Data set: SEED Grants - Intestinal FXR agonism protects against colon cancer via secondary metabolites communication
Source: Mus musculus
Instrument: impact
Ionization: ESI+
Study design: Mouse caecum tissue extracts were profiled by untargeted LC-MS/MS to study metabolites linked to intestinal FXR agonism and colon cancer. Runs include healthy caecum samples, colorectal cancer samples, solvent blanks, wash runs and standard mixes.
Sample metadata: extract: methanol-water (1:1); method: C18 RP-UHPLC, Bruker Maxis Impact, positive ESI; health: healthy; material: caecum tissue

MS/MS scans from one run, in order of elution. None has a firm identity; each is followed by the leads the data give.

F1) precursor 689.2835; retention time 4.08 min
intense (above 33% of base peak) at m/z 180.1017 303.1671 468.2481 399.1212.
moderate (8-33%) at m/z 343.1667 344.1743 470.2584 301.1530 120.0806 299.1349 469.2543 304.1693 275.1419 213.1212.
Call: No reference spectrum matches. No formula scored well. Fragments with one fitting formula: 120.0806 C8H10N+. Often a marker: 120.0806 (phenylalanine immonium); isomers are possible.

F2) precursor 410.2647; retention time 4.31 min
intense (above 33% of base peak) at m/z 168.1382 [C10H18NO+] 196.1328 [C11H18NO2+].
moderate (8-33%) at m/z 341.2479 169.1396 355.2606 161.1308 408.3134.
faint (below 8%) at m/z 390.2912 197.1346 131.0889 177.1258 356.2637 372.2919 354.2479.
Call: Ion formula probably C21H36N3O5+.

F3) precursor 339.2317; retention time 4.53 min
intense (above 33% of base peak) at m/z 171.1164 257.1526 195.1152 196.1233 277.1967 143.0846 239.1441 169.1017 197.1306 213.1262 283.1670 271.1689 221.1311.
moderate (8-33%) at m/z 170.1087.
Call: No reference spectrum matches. No formula scored well. Losses from the precursor: C5H8 to 271.1689. Fragments with one fitting formula: 171.1164 C13H15+, 143.0846 C11H11+.

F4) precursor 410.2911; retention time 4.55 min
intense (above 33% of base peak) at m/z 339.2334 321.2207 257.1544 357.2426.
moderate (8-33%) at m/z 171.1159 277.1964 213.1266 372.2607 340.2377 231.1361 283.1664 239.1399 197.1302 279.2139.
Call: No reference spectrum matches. No formula scored well. Fragments with one fitting formula: 171.1159 C13H15+.

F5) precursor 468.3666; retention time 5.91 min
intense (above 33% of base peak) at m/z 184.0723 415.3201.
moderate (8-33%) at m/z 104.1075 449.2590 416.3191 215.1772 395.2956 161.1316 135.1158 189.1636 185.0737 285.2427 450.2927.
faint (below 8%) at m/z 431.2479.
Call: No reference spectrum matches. No formula scored well. Fragments with one fitting formula: 161.1316 C12H17+.

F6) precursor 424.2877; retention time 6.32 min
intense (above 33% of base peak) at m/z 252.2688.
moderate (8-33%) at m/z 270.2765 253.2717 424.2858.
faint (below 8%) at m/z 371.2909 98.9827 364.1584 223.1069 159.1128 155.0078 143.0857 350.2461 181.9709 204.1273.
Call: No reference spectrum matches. No formula scored well. Fragments with one fitting formula: 159.1128 C7H15N2O2+, 143.0857 C11H11+.

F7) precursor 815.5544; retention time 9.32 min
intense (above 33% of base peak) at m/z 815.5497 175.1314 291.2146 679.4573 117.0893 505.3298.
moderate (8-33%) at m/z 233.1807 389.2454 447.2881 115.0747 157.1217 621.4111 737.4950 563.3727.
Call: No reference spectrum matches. No formula scored well. Fragments with one fitting formula: 157.1217 C9H17O2+, 115.0747 C6H11O2+.

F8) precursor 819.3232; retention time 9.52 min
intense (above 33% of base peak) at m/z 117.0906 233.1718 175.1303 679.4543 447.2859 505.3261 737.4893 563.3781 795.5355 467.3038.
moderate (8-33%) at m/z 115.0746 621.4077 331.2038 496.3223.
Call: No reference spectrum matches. No formula scored well. Fragments with one fitting formula: 117.0906 C6H13O2+.
